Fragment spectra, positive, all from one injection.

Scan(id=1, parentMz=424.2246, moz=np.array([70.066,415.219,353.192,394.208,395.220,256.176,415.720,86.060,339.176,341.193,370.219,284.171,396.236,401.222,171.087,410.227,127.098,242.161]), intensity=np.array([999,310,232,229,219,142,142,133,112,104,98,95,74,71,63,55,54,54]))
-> By mass alone: 127.098 C5H11N4+, 86.060 C4H8NO+, 70.066 C4H8N+. Commonly read as 70.066 (proline immonium), though other structures fit. Formula: undetermined. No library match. Observed at 479 s.

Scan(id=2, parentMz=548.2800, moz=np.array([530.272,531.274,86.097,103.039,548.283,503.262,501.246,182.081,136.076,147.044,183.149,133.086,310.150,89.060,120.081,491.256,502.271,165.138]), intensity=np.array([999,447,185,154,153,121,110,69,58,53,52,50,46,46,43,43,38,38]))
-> By mass alone: 136.076 C8H10NO+, 133.086 C6H13O3+, 103.039 C4H7O3+, 86.097 C5H12N+. Commonly read as 86.097 (leucine or isoleucine immonium), though other structures fit. Formula: undetermined. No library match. Observed at 471 s.

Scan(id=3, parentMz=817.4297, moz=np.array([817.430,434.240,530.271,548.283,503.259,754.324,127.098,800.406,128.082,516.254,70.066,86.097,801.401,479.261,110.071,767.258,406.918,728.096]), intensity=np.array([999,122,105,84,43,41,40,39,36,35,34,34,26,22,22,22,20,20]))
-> By mass alone: 128.082 C5H10N3O+, 127.098 C5H11N4+, 110.071 C5H8N3+, 86.097 C5H12N+, 70.066 C4H8N+. Commonly read as 110.071 (histidine immonium), 86.097 (leucine or isoleucine immonium), 70.066 (proline immonium), though other structures fit. Formula: undetermined. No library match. Observed at 478 s.

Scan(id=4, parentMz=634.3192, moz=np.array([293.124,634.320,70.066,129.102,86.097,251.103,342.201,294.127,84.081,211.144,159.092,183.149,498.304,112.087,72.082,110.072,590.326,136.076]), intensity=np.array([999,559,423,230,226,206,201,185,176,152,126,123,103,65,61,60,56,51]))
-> By mass alone: 159.092 C10H11N2+, 136.076 C8H10NO+, 129.102 C6H13N2O+, 112.087 C5H10N3+, 110.072 C5H8N3+, 86.097 C5H12N+, 84.081 C5H10N+, 70.066 C4H8N+. Commonly read as 86.097 (leucine or isoleucine immonium), 84.081 (lysine or pipecolate immonium), 70.066 (proline immonium), though other structures fit. Formula: undetermined. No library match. Observed at 454 s.

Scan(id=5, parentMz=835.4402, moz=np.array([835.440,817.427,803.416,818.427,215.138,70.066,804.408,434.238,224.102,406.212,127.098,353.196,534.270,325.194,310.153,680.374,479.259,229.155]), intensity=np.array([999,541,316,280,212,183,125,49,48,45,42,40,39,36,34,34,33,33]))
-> By mass alone: 70.066 C4H8N+. Commonly read as 70.066 (proline immonium), though other structures fit. Formula: undetermined. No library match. Observed at 463 s.

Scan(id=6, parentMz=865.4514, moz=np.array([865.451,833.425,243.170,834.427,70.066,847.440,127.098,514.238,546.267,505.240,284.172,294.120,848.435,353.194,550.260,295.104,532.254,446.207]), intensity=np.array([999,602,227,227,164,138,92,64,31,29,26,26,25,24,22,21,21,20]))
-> By mass alone: 127.098 C5H11N4+, 70.066 C4H8N+. Commonly read as 70.066 (proline immonium), though other structures fit. Formula: undetermined. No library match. Observed at 469 s.

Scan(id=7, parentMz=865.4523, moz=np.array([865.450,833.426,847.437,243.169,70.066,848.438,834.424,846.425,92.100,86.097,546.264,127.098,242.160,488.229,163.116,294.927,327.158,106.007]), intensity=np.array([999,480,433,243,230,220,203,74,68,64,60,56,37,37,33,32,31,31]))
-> By mass alone: 127.098 C5H11N4+, 86.097 C5H12N+, 70.066 C4H8N+. Commonly read as 70.066 (proline immonium), though other structures fit. Formula: undetermined. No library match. Observed at 458 s.

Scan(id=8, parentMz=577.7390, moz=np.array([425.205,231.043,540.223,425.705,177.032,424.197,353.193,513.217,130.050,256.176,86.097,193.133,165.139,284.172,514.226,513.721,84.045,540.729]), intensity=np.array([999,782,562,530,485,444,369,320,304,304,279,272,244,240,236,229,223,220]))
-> By mass alone: 165.139 C10H17N2+, 130.050 C5H8NO3+, 86.097 C5H12N+, 84.045 C4H6NO+. Commonly read as 86.097 (leucine or isoleucine immonium), 84.045 (glutamate or glutamine fragment), though other structures fit. Formula: undetermined. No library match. Observed at 456 s.

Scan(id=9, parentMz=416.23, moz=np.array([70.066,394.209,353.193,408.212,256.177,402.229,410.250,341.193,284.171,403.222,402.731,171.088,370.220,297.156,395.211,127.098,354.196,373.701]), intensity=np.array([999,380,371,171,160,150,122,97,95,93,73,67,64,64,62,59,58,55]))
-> By mass alone: 171.088 C6H11N4O2+, 127.098 C5H11N4+, 70.066 C4H8N+. Commonly read as 70.066 (proline immonium), though other structures fit. Formula: undetermined. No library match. Observed at 475 s.

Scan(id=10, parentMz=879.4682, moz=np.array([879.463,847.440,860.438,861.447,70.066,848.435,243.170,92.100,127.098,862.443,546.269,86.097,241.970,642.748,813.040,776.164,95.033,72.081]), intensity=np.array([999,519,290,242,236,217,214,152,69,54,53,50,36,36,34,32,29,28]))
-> By mass alone: 127.098 C5H11N4+, 86.097 C5H12N+, 72.081 C4H10N+, 70.066 C4H8N+. Commonly read as 70.066 (proline immonium), though other structures fit. Formula: undetermined. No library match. Observed at 468 s.

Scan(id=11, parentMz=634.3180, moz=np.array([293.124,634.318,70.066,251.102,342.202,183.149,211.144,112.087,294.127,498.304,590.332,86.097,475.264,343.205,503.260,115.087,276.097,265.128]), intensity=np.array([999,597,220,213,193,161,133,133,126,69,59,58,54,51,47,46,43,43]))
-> By mass alone: 112.087 C5H10N3+, 86.097 C5H12N+, 70.066 C4H8N+. Commonly read as 70.066 (proline immonium), though other structures fit. Formula: undetermined. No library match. Observed at 476 s.

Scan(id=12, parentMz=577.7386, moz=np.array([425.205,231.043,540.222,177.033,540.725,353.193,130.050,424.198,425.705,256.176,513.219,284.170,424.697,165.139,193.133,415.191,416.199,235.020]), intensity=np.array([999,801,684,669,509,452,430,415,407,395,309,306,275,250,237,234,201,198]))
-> By mass alone: 165.139 C10H17N2+, 130.050 C5H8NO3+. Formula: undetermined. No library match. Observed at 467 s.

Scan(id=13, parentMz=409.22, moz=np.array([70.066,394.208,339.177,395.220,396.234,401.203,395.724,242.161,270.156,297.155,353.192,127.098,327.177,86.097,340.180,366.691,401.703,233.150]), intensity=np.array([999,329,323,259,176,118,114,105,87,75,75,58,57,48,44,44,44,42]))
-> By mass alone: 127.098 C5H11N4+, 70.066 C4H8N+. Commonly read as 70.066 (proline immonium), though other structures fit. Formula: undetermined. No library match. Observed at 456 s.

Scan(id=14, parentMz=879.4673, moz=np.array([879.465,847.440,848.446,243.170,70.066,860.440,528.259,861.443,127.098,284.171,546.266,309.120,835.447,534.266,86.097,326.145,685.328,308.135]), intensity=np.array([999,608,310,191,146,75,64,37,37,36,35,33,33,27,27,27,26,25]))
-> By mass alone: 127.098 C5H11N4+, 70.066 C4H8N+. Commonly read as 70.066 (proline immonium), though other structures fit. Formula: undetermined. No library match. Observed at 478 s.

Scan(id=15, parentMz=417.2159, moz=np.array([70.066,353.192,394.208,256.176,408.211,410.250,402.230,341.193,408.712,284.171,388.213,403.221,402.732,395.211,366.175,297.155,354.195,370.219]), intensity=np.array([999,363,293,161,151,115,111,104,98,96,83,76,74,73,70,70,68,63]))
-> By mass alone: 70.066 C4H8N+. Commonly read as 70.066 (proline immonium), though other structures fit. Formula: undetermined. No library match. Observed at 463 s.

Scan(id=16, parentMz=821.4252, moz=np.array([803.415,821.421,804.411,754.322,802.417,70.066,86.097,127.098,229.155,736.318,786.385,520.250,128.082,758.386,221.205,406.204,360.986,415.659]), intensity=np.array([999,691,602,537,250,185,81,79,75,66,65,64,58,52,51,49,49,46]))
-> By mass alone: 128.082 C5H10N3O+, 127.098 C5H11N4+, 86.097 C5H12N+, 70.066 C4H8N+. Commonly read as 70.066 (proline immonium), though other structures fit. Formula: undetermined. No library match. Observed at 478 s.

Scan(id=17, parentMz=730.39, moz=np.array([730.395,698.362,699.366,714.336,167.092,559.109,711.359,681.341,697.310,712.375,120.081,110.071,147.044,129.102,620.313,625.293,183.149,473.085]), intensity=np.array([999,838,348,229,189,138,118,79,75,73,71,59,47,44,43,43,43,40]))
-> By mass alone: 129.102 C6H13N2O+, 120.081 C8H10N+, 110.071 C5H8N3+. Formula: undetermined. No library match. Observed at 473 s.

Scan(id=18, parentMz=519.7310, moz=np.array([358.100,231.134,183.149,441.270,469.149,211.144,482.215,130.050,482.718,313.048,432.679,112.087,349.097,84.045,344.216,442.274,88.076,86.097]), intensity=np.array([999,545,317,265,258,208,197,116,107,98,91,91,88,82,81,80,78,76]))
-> By mass alone: 130.050 C5H8NO3+, 112.087 C5H10N3+, 88.076 C4H10NO+, 86.097 C5H12N+, 84.045 C4H6NO+. Formula: undetermined. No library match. Observed at 465 s.

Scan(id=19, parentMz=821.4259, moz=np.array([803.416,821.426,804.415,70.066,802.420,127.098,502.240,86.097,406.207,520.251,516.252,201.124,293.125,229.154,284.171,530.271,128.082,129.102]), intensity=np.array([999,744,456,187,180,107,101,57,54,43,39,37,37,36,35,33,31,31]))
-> By mass alone: 127.098 C5H11N4+, 86.097 C5H12N+, 70.066 C4H8N+. Commonly read as 70.066 (proline immonium), though other structures fit. Formula: undetermined. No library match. Observed at 467 s.

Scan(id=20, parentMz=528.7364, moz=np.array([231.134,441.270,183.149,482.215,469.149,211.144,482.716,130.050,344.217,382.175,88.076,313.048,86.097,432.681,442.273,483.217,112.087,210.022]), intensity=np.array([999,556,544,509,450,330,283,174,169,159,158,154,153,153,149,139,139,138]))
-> By mass alone: 130.050 C5H8NO3+, 112.087 C5H10N3+, 88.076 C4H10NO+, 86.097 C5H12N+. Commonly read as 86.097 (leucine or isoleucine immonium), though other structures fit. Formula: undetermined. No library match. Observed at 469 s.

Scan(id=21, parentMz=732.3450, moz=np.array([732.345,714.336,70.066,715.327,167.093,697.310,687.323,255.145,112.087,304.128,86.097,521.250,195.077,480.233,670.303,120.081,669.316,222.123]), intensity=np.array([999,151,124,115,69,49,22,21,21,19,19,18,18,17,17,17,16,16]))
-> By mass alone: 120.081 C8H10N+, 112.087 C5H10N3+, 86.097 C5H12N+, 70.066 C4H8N+. Commonly read as 70.066 (proline immonium), though other structures fit. Formula: undetermined. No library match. Observed at 469 s.

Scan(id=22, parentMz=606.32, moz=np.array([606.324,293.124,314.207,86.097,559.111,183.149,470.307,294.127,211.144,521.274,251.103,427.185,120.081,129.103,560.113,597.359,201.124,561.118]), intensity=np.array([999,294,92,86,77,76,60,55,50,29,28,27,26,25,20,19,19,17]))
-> By mass alone: 129.103 C6H13N2O+, 120.081 C8H10N+, 86.097 C5H12N+. Commonly read as 86.097 (leucine or isoleucine immonium), though other structures fit. Formula: undetermined. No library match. Observed at 472 s.

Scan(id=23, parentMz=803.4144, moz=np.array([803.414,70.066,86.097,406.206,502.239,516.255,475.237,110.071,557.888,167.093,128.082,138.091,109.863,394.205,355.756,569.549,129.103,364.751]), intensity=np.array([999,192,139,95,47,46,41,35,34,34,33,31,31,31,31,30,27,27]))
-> By mass alone: 167.093 C7H11N4O+, 138.091 C8H12NO+, 129.103 C6H13N2O+, 128.082 C5H10N3O+, 110.071 C5H8N3+, 86.097 C5H12N+, 70.066 C4H8N+. Commonly read as 110.071 (histidine immonium), 86.097 (leucine or isoleucine immonium), 70.066 (proline immonium), though other structures fit. Formula: undetermined. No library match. Observed at 471 s.

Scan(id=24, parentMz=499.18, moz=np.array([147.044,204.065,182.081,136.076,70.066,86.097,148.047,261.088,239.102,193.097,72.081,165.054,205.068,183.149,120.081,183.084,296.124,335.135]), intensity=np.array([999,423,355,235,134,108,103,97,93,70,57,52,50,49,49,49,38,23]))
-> By mass alone: 136.076 C8H10NO+, 86.097 C5H12N+, 72.081 C4H10N+, 70.066 C4H8N+. Commonly read as 136.076 (tyrosine immonium), though other structures fit. Formula: undetermined. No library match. Observed at 454 s.

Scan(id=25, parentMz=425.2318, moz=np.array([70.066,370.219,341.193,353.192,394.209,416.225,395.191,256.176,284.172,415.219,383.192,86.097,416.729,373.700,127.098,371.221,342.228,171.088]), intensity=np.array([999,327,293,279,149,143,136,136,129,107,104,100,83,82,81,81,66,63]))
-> By mass alone: 171.088 C6H11N4O2+, 127.098 C5H11N4+, 86.097 C5H12N+, 70.066 C4H8N+. Commonly read as 70.066 (proline immonium), though other structures fit. Formula: undetermined. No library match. Observed at 465 s.

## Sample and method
Source: Theonella swinhoei
MS platform: Q Exactive
Preparation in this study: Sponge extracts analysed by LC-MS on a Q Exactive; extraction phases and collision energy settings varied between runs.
Material: sponge tissue
Title: Theonella swinhoei (white chemotype)
Repository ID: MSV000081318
